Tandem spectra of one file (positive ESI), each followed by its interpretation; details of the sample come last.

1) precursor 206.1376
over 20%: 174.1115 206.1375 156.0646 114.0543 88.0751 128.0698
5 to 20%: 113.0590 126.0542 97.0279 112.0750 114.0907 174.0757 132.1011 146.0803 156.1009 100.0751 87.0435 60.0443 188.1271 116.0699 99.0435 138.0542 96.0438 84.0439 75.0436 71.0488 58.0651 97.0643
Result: Fragments: 174.1115 C8H16NO3+, 128.0698 C6H10NO2+, 126.0542 C6H8NO2+, 113.0590 C6H9O2+, 97.0279 C5H5O2+, 88.0751 C4H10NO+. C9H20NO4+; most likely C9H19NO4 as [M+H]+. No structure assigned. RT 55 s.
Candidates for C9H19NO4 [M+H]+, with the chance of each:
  4-(dimethylamino)-2-methoxy-6-methyloxane-3,5-diol, COC1OC(C)C(O)C(N(C)C)C1O: 0.17
  none of these: 0.83

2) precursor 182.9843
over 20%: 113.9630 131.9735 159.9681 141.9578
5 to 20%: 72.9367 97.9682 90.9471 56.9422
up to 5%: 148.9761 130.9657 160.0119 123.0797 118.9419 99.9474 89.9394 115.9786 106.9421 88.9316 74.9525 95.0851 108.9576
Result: Likely inorganic or metal-containing ion. RT 50 s.

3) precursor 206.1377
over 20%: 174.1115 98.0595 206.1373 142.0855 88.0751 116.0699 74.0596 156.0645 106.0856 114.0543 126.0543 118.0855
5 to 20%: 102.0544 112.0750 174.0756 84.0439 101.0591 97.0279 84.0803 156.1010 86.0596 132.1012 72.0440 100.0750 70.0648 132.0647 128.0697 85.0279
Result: Main product ions: 174.1115 C8H16NO3+, 142.0855 C7H12NO2+, 98.0595 C5H8NO+, 88.0751 C4H10NO+. C9H20NO4+; most likely C9H19NO4 as [M+H]+. No structure assigned. RT 60 s.

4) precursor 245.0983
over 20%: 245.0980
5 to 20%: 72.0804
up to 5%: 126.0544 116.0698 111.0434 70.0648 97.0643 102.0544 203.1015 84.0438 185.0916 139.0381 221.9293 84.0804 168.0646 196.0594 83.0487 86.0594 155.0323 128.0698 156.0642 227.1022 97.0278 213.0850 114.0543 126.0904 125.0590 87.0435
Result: Low-mass fragments fit 168.0646 C8H10NO3+, 116.0698 C5H10NO2+, 83.0487 C5H7O+. RT 63 s.

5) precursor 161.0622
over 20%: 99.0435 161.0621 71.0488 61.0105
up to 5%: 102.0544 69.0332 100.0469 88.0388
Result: Peaks explained: 99.0435 C5H7O2+, 71.0488 C4H7O+, 61.0105 C2H5S+. Tentative composition C7H13O2S+. RT 54 s.
Candidates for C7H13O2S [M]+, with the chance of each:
  [(E)-4-methoxy-4-oxobut-2-enyl]-dimethylsulfanium, COC(=O)C=CC[S+](C)C: 0.10
  C=C(C[S+](C)C)C(=O)OC (in silico): 0.05
  CC(=O)C(=O)CC[S+](C)C (in silico): 0.04
  none of these: 0.81

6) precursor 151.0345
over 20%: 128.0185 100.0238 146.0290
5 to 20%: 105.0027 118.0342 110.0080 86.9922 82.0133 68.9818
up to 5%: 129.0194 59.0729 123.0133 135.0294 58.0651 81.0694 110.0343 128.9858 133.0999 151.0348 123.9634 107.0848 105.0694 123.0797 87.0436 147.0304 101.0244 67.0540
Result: Probably not a sample metabolite as such: magnesium adduct ion, MgC5H7N2O2+. RT 51 s.

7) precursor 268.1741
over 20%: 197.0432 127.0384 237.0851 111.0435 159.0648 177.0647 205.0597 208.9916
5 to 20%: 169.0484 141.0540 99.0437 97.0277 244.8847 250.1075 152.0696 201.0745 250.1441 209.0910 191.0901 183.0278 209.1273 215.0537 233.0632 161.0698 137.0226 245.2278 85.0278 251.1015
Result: No annotation. RT 63 s.

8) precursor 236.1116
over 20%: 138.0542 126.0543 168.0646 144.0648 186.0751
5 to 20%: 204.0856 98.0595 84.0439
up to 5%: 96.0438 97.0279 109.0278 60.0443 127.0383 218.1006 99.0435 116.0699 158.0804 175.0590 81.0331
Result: Fragments: 138.0542 C7H8NO2+, 126.0543 C6H8NO2+. [M+H]+ of C9H17NO6; probably Methyl 2-acetamido-2-deoxy-glucopyranoside, COC1OC(CO)C(O)C(O)C1NC(C)=O or a near isomer. Likely class: Organooxygen compounds. RT 55 s.

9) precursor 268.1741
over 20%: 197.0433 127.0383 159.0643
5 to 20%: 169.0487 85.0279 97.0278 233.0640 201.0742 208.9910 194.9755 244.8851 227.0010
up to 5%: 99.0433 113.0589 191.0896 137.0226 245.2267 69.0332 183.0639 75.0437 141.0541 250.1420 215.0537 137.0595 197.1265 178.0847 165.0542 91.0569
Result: Unassigned. RT 57 s.

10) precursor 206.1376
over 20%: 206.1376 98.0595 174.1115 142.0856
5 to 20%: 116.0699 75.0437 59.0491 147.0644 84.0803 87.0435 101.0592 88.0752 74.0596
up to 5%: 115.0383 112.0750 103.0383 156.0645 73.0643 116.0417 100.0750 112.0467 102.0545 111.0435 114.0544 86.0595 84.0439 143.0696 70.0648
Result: Fragment formulas: 174.1115 C8H16NO3+, 98.0595 C5H8NO+. C9H20NO4+; most likely C9H19NO4 as [M+H]+. No structure assigned. RT 66 s.

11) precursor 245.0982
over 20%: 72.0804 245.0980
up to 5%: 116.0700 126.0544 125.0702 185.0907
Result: No confident match or formula. RT 57 s.

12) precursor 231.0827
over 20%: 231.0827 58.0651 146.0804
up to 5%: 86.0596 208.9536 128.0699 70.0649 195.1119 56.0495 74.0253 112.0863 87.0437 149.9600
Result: Tentative composition C8H16NaO6+. Some main peaks are unassigned, so the spectrum may be mixed. RT 56 s.

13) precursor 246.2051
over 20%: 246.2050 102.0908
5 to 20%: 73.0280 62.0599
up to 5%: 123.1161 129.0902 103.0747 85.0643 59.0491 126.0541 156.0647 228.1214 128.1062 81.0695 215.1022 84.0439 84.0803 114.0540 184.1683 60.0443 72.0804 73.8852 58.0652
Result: Main product ions: 129.0902 C7H13O2+, 123.1161 C9H15+, 103.0747 C5H11O2+, 102.0908 C5H12NO+, 73.0280 C3H5O2+, 62.0599 C2H8NO+. [M+H]+ of C13H27NO3, probably CC1(C)CC(OCCO)CC(C)(C)N1CCO. RT 66 s.
Candidates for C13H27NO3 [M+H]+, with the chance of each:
  CC1(C)CC(OCCO)CC(C)(C)N1CCO: 0.72
  1,3-bis(2-hydroxyethyl)-2,2,6,6-tetramethylpiperidin-4-ol, CC1(C)CC(O)C(CCO)C(C)(C)N1CCO: 0.03
  none of these: 0.25

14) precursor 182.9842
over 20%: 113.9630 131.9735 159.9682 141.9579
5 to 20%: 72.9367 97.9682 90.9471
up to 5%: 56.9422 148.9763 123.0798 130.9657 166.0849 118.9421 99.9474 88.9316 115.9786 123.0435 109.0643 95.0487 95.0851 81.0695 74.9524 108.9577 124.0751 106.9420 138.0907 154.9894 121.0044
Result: Likely inorganic or metal-containing ion. RT 61 s.

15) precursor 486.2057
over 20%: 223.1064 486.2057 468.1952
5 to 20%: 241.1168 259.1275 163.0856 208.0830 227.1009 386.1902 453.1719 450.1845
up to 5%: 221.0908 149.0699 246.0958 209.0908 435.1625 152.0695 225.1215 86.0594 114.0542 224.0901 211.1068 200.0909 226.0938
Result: Assigned ions: 468.1952 C21H30N3O9+, 259.1275 C11H19N2O5+, 241.1168 C11H17N2O4+, 223.1064 C11H15N2O3+. Tentative composition C21H32N3O10+. RT 69 s.

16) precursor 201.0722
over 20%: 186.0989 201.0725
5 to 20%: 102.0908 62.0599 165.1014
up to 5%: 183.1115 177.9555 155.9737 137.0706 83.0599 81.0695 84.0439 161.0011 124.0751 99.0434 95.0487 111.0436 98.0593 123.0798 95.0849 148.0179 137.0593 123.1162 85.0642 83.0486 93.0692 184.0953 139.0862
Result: Tentative composition C7H14NaO5+. This scan alone may not settle the call. RT 52 s.

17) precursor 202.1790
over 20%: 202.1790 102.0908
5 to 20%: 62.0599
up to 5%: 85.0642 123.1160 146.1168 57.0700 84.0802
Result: Fragment formulas: 146.1168 C7H16NO2+, 123.1160 C9H15+, 102.0908 C5H12NO+, 85.0642 C5H9O+, 62.0599 C2H8NO+. [M+H]+ of C11H23NO2, probably 4-Hydroxy-1-(2-hydroxyethyl)-2,2,6,6-tetramethylpiperidine, CC1(C)CC(O)CC(C)(C)N1CCO. Likely class: Piperidines. RT 54 s.
Candidates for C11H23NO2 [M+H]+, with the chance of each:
  4-Hydroxy-1-(2-hydroxyethyl)-2,2,6,6-tetramethylpiperidine, CC1(C)CC(O)CC(C)(C)N1CCO: 0.78
  1-(2-hydroxyethyl)-2,2,5,6-tetramethylpiperidin-4-ol, CC1C(O)CC(C)(C)N(CCO)C1C: 0.04
  1-(2-hydroxyethyl)-2,2,5,5-tetramethylpiperidin-4-ol, CC1(C)CN(CCO)C(C)(C)CC1O: 0.04
  none of these: 0.14

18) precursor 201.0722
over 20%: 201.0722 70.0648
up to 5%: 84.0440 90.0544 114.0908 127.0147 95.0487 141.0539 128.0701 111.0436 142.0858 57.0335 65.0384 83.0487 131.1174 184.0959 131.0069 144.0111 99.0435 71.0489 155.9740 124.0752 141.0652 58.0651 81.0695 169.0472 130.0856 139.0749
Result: Unassigned. RT 70 s.

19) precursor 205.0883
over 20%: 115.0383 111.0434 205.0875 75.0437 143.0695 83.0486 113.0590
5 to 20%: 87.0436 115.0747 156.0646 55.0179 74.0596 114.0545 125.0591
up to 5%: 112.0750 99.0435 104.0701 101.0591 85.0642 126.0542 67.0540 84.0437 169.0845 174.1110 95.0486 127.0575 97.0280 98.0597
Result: Fragment formulas: 143.0695 C7H11O3+, 115.0383 C5H7O3+, 113.0590 C6H9O2+, 111.0434 C6H7O2+, 83.0486 C5H7O+, 75.0437 C3H7O2+. Tentative composition C9H17O3S+. RT 64 s.
Candidates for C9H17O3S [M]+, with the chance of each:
  COC(=O)CCC(=O)CC[S+](C)C (in silico): 0.14
  none of these: 0.86

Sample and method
Source given for the study: environmental samples
Preparation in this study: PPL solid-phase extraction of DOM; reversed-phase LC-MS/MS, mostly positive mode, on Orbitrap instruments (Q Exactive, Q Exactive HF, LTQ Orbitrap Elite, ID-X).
Material: algae extract 15% in marine DOM
Method: laboratory 30
Extract: PPL solid-phase extraction
Project: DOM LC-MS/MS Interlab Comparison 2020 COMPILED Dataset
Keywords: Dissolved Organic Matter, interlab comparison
